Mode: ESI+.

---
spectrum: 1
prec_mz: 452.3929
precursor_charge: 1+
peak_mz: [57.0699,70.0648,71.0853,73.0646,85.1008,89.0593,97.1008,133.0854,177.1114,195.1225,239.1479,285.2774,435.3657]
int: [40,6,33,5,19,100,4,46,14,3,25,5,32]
[M+NH4]+ of C24H50O6; a weak lead is CCCCCCCCCCCCCCOCCOCCOCCOCCOCCO or something close to it. Likely class: Organooxygen compounds. Observed at 8.7 min.
Candidates for C24H50O6 [M+NH4]+, with the chance of each: CCCCCCCCCCCCCCOCCOCCOCCOCCOCCO: 66% | something else: 34%
Peaks: 57.0699: C4H9+ | 71.0853: C5H11+ | 73.0646: C4H9O+ | 85.1008: C6H13+ | 97.1008: C7H13+

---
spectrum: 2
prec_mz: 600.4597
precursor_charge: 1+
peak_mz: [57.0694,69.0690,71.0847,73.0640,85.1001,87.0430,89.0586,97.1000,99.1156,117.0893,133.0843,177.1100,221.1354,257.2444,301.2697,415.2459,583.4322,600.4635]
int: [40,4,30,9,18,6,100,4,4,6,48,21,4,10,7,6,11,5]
Losses from the precursor: NH3 to 583.4322. Low-mass fragments fit 57.0694 C4H9+. Observed at 8.1 min.

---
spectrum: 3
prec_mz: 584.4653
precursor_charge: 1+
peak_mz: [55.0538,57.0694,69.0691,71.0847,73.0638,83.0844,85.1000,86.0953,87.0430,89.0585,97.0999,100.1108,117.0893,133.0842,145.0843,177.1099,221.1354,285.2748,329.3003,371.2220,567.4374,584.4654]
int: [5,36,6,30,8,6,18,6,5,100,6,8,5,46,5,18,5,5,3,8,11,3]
Losses from the precursor: NH3 to 567.4374. Low-mass fragments fit 57.0694 C4H9+. Observed at 8.7 min.

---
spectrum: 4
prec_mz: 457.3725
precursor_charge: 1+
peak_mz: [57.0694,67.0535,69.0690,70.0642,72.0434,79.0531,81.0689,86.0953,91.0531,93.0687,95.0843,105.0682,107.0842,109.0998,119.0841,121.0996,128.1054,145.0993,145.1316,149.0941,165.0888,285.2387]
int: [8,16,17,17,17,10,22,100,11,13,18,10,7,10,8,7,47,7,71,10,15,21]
Low-mass fragments fit 57.0694 C4H9+. Observed at 8.2 min.

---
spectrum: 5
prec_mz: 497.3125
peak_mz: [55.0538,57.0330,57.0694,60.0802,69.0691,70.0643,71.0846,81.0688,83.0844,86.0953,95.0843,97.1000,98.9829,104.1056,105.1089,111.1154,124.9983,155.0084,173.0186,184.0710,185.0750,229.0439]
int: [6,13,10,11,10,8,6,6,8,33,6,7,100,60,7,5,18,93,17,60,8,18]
Low-mass fragments fit 60.0802 C3H10N+, 57.0694 C4H9+, 57.0330 C3H5O+, 55.0538 C4H7+. Observed at 8.2 min.

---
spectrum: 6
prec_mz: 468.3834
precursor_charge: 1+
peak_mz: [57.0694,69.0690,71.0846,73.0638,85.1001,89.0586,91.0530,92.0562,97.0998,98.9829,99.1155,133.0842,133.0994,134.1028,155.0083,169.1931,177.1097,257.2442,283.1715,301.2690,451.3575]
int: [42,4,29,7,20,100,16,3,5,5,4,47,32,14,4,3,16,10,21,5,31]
Losses from the precursor: NH3 to 451.3575. Low-mass fragments fit 57.0694 C4H9+. Observed at 8.1 min.

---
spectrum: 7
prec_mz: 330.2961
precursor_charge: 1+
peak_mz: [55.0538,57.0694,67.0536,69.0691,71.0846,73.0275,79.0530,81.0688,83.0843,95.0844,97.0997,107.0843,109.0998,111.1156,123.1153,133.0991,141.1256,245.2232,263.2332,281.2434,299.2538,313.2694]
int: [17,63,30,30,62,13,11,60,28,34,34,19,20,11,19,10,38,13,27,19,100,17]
Losses from the precursor: NH3 to 313.2694, CH5N to 299.2538. Low-mass fragments fit 57.0694 C4H9+, 55.0538 C4H7+. Observed at 8.6 min.

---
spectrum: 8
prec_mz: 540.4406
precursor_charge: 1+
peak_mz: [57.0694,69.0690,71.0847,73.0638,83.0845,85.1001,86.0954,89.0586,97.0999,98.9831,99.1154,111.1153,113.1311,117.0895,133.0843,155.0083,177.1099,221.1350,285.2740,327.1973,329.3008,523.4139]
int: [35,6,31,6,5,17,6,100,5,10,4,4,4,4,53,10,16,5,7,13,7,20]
Losses from the precursor: NH3 to 523.4139. Low-mass fragments fit 57.0694 C4H9+. Observed at 8.7 min.

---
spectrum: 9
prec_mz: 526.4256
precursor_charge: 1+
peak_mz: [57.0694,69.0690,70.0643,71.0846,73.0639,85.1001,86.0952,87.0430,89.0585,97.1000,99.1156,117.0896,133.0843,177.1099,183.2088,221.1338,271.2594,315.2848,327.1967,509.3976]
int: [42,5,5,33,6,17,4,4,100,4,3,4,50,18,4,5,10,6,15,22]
Losses from the precursor: NH3 to 509.3976. Low-mass fragments fit 57.0694 C4H9+. Observed at 8.4 min.

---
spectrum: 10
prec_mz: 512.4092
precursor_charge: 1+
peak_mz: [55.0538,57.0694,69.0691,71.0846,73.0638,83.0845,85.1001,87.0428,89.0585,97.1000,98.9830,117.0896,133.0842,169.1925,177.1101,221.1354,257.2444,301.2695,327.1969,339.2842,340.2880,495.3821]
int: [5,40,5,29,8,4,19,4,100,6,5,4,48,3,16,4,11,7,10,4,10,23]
Losses from the precursor: NH3 to 495.3821. Low-mass fragments fit 57.0694 C4H9+. Observed at 8.1 min.

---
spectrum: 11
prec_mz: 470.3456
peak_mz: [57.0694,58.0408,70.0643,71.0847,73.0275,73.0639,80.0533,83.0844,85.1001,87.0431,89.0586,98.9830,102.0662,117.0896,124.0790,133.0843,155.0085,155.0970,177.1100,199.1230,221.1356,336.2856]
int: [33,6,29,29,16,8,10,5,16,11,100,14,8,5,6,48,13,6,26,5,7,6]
Low-mass fragments fit 102.0662 C3H8N3O+, 57.0694 C4H9+. Observed at 8.3 min.

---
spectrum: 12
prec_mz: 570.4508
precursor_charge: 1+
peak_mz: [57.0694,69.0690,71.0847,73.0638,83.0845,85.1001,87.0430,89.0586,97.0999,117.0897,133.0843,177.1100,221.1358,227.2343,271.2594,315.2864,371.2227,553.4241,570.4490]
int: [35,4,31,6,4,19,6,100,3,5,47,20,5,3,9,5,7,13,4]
Losses from the precursor: NH3 to 553.4241. Low-mass fragments fit 57.0694 C4H9+. Observed at 8.4 min.

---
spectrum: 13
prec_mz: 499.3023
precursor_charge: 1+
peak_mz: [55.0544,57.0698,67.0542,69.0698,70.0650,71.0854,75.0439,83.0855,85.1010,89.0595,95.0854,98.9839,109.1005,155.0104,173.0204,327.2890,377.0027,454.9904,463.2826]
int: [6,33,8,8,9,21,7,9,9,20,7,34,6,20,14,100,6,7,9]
Tentatively the lipid LPG 17:0 (C23H47O9P, [M+H]+). Observed at 9.1 min.
Peaks: 55.0544: C4H7+ | 57.0698: C4H9+ | 67.0542: C5H7+ | 69.0698: C5H9+ | 71.0854: C5H11+ | 75.0439: C3H7O2+ | 83.0855: C6H11+ | 85.1010: C6H13+ | 89.0595: C4H9O2+ | 95.0854: C7H11+ | 98.9839: H4O4P+ | 109.1005: C8H13+ | 155.0104: C3H8O5P+ | 173.0204: C3H10O6P+ | 327.2890: C20H39O3+ | 463.2826: C23H44O7P+ (loss of 2 H2O)

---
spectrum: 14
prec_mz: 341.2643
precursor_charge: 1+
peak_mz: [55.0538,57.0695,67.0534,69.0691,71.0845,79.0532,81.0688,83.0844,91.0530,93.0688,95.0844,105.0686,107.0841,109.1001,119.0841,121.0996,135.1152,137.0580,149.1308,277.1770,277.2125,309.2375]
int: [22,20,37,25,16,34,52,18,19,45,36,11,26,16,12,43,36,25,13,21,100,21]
Losses from the precursor: CH4O to 309.2375. Low-mass fragments fit 57.0695 C4H9+, 55.0538 C4H7+. Observed at 7.5 min.

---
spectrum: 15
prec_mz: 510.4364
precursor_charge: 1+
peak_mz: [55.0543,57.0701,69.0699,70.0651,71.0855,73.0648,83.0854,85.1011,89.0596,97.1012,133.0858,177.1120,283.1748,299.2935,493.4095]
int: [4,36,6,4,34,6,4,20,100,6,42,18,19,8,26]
[M+NH4]+ of C27H56O7; a weak lead is CCCCCCCCCCCCCCCOCCOCCOCCOCCOCCOCCO or something close to it. Likely class: Organooxygen compounds. Observed at 8.9 min.
Candidates for C27H56O7 [M+NH4]+, with the chance of each: CCCCCCCCCCCCCCCOCCOCCOCCOCCOCCOCCO: 56% | something else: 44%
Peaks: 57.0701: C4H9+ | 69.0699: C5H9+ | 71.0855: C5H11+ | 73.0648: C4H9O+ | 83.0854: C6H11+ | 85.1011: C6H13+ | 97.1012: C7H13+ | 283.1748: C12H27O7+ | 493.4095: C27H57O7+ (loss of NH3)

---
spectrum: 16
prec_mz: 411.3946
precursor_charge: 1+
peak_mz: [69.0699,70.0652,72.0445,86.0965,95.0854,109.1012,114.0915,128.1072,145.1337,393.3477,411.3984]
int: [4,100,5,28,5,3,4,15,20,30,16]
Low-mass fragments fit 145.1337 C7H17N2O+, 128.1072 C7H14NO+, 86.0965 C5H12N+, 72.0445 C3H6NO+, 70.0652 C4H8N+. Formula candidates: C25H51N2O2+ (score 0.18, explains 82%). Observed at 8.8 min.

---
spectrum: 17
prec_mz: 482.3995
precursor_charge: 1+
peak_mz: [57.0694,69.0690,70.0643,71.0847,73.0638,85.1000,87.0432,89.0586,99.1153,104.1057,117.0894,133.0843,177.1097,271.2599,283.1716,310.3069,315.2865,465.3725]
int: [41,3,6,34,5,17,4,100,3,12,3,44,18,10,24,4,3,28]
Losses from the precursor: NH3 to 465.3725. Low-mass fragments fit 57.0694 C4H9+. Observed at 8.4 min.

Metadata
Organism: Mus musculus
MS platform: Q Exactive
Material: feces
Method: Q Exactive
Strain: C57BL/6J
Data set: Hyperglycemic Gut Antibiotic Resilience
